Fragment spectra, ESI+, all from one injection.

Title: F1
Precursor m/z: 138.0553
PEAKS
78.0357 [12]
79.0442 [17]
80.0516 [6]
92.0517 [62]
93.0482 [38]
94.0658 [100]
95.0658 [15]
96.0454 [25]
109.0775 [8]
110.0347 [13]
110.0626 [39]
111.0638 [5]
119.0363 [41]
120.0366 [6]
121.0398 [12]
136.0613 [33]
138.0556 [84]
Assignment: Composition C7H8NO2+; not identified further. A better scan would help confirm this. Elutes at 18 s.

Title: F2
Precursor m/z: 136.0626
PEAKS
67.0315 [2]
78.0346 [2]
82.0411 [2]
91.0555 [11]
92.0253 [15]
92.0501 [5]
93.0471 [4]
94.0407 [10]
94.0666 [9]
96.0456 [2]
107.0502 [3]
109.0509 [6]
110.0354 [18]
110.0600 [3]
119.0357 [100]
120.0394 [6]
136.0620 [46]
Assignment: Precursor loses NH3 to 119.0357. Low-mass fragments fit 119.0357 C5H3N4+. Elutes at 22 s.

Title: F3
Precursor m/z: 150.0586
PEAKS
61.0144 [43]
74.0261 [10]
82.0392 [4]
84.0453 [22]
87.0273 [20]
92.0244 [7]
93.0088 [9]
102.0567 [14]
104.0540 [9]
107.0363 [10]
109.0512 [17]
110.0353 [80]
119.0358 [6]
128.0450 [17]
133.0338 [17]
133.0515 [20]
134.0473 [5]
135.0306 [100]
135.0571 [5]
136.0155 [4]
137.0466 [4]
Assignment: Composition C5H12NO2S+; not identified further. Some main peaks are unassigned, so the spectrum may be mixed. Elutes at 24 s.

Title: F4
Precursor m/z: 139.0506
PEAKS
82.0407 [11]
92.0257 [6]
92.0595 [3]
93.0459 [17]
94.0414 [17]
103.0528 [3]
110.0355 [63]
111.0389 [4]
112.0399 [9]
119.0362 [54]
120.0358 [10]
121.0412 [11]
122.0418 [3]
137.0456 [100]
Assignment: Likely formula C6H6N2O2 ([M+H]+, ion C6H7N2O2+). Some main peaks are unassigned, so the spectrum may be mixed. Elutes at 30 s.

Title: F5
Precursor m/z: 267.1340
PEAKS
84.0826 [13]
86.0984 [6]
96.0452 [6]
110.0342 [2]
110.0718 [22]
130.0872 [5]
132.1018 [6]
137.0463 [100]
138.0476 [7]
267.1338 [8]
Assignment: Best ion formula, uncertain: C13H19N2O4+. A better scan would help confirm this. Elutes at 31 s.

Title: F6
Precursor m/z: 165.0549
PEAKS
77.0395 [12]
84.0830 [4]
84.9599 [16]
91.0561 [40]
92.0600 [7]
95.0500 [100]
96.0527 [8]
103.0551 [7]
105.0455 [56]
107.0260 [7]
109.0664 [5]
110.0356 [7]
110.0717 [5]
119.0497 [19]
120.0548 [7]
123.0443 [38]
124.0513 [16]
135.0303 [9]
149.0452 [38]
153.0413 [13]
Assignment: Best ion formula, uncertain: C9H9O3+. Elutes at 34 s.

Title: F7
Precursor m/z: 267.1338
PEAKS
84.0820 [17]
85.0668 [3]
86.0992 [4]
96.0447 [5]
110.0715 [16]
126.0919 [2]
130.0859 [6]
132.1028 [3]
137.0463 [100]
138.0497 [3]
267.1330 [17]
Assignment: Composition C13H19N2O4+; not identified further. A better scan would help confirm this. Elutes at 36 s.

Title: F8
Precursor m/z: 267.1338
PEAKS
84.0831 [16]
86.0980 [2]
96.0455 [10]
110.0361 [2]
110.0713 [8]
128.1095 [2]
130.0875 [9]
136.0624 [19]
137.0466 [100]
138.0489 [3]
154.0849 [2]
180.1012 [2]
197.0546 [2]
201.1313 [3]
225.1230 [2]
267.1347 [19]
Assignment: Composition C13H19N2O4+; not identified further. A better scan would help confirm this. Elutes at 40 s.

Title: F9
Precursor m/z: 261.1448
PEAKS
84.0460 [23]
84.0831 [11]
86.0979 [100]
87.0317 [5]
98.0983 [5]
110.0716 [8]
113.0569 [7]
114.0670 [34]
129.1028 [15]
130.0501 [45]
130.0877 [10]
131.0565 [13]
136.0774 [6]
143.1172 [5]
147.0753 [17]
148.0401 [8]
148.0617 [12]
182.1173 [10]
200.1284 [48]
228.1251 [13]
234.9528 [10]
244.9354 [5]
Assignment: Composition C11H21N2O5+; not identified further. A better scan would help confirm this. Elutes at 43 s.

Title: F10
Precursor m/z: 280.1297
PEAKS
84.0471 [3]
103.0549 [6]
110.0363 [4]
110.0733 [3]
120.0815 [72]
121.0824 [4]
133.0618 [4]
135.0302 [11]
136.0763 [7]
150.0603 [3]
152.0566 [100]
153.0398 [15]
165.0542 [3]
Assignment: Composition C13H18N3O4+; not identified further. Elutes at 55 s.

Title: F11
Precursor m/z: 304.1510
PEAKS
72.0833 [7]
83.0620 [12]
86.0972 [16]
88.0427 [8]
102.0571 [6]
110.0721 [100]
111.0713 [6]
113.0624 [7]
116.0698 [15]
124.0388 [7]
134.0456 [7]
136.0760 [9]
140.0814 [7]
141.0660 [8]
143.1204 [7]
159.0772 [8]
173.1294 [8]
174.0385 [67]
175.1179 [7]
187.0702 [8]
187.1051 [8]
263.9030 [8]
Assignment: Likely formula C12H21N3O6 ([M+H]+, ion C12H22N3O6+). A better scan would help confirm this. Estimated probability 0.86. Elutes at 56 s.
Candidates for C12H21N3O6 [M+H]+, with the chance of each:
8% Gly-Ile-Asp, CCC(C)C(NC(=O)CN)C(=O)NC(CC(=O)O)C(=O)O
3% Gly-Leu-Asp, CC(C)CC(NC(=O)CN)C(=O)NC(CC(=O)O)C(=O)O
89% not listed
Assigned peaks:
m/z 173.1294 C8H17N2O2+ (loss of C4H5NO4)
m/z 159.0772 C6H11N2O3+ (loss of C6H11NO3)
m/z 141.0660 C6H9N2O2+ (loss of C6H13NO4)
m/z 140.0814 C6H10N3O+ (loss of C6H12O5)
m/z 136.0760 C8H10NO+ (loss of C4H12N2O5)
m/z 134.0456 C4H8NO4+ (loss of C8H14N2O2)
m/z 110.0721 C5H8N3+ (loss of C7H14O6)
m/z 86.0972 C5H12N+

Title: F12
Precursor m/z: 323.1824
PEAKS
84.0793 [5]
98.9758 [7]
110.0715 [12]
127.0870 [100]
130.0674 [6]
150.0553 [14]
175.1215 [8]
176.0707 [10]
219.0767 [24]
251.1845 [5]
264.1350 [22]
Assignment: Best ion formula, uncertain: C14H23N6O3+. Estimated probability 0.58. Elutes at 61 s.
Assigned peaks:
m/z 264.1350 C13H18N3O3+ (loss of CH5N3)
m/z 219.0767 C11H11N2O3+ (loss of C3H12N4)
m/z 176.0707 C10H10NO2+ (loss of C4H13N5O)
m/z 150.0553 C8H8NO2+ (loss of C6H15N5O)
m/z 127.0870 C6H11N2O+ (loss of C8H12N4O2)
m/z 110.0715 C5H8N3+

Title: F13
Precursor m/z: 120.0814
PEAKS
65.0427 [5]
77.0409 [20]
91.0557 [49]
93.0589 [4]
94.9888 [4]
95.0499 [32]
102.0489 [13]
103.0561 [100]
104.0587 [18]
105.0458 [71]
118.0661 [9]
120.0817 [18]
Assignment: Best ion formula, uncertain: C8H10N+. A better scan would help confirm this. Some main peaks are unassigned, so the spectrum may be mixed. Elutes at 63 s.

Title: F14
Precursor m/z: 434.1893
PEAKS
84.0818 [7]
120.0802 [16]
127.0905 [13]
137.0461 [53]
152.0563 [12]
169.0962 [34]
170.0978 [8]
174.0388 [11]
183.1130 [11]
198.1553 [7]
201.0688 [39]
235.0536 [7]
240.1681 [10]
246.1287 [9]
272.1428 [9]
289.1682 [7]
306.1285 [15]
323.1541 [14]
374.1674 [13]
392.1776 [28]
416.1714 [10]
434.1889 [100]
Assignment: Likely formula C17H31N5O4S2 ([M+H]+, ion C17H32N5O4S2+). A better scan would help confirm this. Estimated probability 0.80. Elutes at 69 s.
Assigned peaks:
m/z 434.1889 C17H32N5O4S2+ (precursor)
m/z 323.1541 C15H23N4O2S+ (loss of C2H9NO2S)
m/z 306.1285 C15H20N3O2S+ (loss of C2H12N2O2S)
m/z 289.1682 C15H21N4O2+ (loss of C2H11NO2S2)
m/z 272.1428 C12H22N3O2S+ (loss of C5H10N2O2S)
m/z 246.1287 C10H20N3O2S+ (loss of C7H12N2O2S)
m/z 240.1681 C7H22N5O4+ (loss of C10H10S2)
m/z 201.0688 C6H11N5OS+•
m/z 183.1130 C9H15N2O2+
m/z 169.0962 C6H11N5O+•
m/z 152.0563 C5H14NS2+
m/z 84.0818 C5H10N+

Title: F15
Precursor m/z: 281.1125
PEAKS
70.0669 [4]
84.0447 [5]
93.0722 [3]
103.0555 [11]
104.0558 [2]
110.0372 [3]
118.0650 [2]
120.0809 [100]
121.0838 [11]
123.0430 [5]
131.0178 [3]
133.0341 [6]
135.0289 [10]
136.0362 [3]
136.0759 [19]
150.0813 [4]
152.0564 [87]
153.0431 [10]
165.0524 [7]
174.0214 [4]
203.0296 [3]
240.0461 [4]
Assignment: Likely formula C13H16N2O5 ([M+H]+, ion C13H17N2O5+). Class: Carboxylic acids and derivatives. Estimated probability 0.71. Elutes at 70 s.
Candidates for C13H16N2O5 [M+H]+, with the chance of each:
46% H-phe-asp-oh, NC(Cc1ccccc1)C(=O)NC(CC(=O)O)C(=O)O
54% not listed
Assigned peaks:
m/z 153.0431 C7H7NO3+•
m/z 152.0564 C4H10NO5+ (loss of C9H7N)
m/z 136.0759 C8H10NO+ (loss of C5H7NO4)
m/z 135.0289 C4H7O5+ (loss of C9H10N2)
m/z 103.0555 C8H7+ (loss of C5H10N2O5)
m/z 84.0447 C4H6NO+ (loss of C9H11NO4)

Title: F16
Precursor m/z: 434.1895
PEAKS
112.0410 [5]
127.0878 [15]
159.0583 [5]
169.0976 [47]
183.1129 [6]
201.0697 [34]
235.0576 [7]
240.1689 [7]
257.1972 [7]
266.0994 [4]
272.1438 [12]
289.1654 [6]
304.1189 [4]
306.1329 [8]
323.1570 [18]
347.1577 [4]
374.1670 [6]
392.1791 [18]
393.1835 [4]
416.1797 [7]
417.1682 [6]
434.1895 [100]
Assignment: Likely formula C17H31N5O4S2 ([M+H]+, ion C17H32N5O4S2+). A better scan would help confirm this. Estimated probability 0.78. Elutes at 95 s.
Assigned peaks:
m/z 434.1895 C17H32N5O4S2+ (precursor)
m/z 416.1797 C17H30N5O3S2+ (loss of H2O)
m/z 392.1791 C15H30N5O3S2+ (loss of C2H2O)
m/z 347.1577 C14H27N4O2S2+ (loss of C3H5NO2)
m/z 323.1570 C12H27N4O2S2+ (loss of C5H5NO2)
m/z 272.1438 C12H22N3O2S+ (loss of C5H10N2O2S)
m/z 266.0994 C9H20N3O2S2+ (loss of C8H12N2O2)
m/z 257.1972 C12H25N4O2+ (loss of C5H7NO2S2)
m/z 183.1129 C9H15N2O2+
m/z 169.0976 C8H13N2O2+
m/z 127.0878 C6H11N2O+

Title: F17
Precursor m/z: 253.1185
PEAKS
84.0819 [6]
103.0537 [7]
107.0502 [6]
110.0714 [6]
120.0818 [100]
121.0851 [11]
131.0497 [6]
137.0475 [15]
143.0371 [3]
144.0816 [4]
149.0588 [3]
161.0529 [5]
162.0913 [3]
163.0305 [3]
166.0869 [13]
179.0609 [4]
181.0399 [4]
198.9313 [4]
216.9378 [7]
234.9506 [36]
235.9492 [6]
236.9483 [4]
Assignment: Tentatively Ser-phe, NC(CO)C(=O)NC(Cc1ccccc1)C(=O)O or a related isomer (C12H16N2O4, [M+H]+). Estimated probability 0.66. Elutes at 135 s.
Candidates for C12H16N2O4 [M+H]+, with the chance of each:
35% Ser-phe, NC(CO)C(=O)NC(Cc1ccccc1)C(=O)O
65% not listed
Assigned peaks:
m/z 166.0869 C9H12NO2+ (loss of C3H5NO2)
m/z 137.0475 C7H7NO2+•
m/z 131.0497 C9H7O+ (loss of C3H10N2O3)
m/z 107.0502 C7H7O+ (loss of C5H10N2O3)
m/z 103.0537 C8H7+ (loss of C4H10N2O4)
m/z 84.0819 C5H10N+ (loss of C7H7NO4)

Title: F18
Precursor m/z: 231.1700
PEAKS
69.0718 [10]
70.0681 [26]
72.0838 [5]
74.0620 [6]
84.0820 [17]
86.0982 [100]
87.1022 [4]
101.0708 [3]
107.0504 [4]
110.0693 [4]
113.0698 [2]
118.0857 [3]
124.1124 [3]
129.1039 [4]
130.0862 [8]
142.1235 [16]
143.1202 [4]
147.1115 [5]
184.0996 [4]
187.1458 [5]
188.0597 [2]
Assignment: Composition C11H23N2O3+; not identified further. A better scan would help confirm this. Some main peaks are unassigned, so the spectrum may be mixed. Elutes at 145 s.

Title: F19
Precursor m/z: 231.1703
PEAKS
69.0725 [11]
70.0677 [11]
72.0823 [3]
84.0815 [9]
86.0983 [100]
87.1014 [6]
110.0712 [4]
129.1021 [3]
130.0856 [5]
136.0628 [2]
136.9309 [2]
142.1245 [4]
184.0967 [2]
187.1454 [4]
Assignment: Composition C11H23N2O3+; not identified further. A better scan would help confirm this. Some main peaks are unassigned, so the spectrum may be mixed. Elutes at 148 s.

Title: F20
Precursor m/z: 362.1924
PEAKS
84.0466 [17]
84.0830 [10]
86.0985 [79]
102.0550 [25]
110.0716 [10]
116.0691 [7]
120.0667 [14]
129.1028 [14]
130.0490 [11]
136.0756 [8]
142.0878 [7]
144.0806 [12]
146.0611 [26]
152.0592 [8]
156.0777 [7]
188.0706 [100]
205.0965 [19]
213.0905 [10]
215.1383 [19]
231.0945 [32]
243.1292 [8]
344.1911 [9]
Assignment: Low-mass fragments fit 129.1028 C6H13N2O+, 110.0716 C5H8N3+, 102.0550 C4H8NO2+. Elutes at 152 s.

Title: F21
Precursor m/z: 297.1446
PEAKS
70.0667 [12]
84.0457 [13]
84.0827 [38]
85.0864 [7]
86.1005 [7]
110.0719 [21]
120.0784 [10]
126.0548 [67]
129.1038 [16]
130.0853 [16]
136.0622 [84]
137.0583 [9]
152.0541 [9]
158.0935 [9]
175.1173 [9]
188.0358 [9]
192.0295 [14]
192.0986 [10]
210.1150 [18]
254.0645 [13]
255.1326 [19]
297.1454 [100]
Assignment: Composition C14H21N2O5+; not identified further. A better scan would help confirm this. Elutes at 152 s.

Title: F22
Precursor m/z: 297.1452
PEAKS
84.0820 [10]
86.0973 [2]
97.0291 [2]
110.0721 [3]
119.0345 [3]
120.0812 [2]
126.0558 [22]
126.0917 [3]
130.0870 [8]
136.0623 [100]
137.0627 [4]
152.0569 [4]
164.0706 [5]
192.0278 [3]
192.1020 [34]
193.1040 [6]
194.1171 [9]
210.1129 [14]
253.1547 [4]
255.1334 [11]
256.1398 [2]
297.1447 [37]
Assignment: Composition C14H21N2O5+; not identified further. A better scan would help confirm this. Elutes at 153 s.

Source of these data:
Organism: Mus musculus
Acquired on: maXis
Preparation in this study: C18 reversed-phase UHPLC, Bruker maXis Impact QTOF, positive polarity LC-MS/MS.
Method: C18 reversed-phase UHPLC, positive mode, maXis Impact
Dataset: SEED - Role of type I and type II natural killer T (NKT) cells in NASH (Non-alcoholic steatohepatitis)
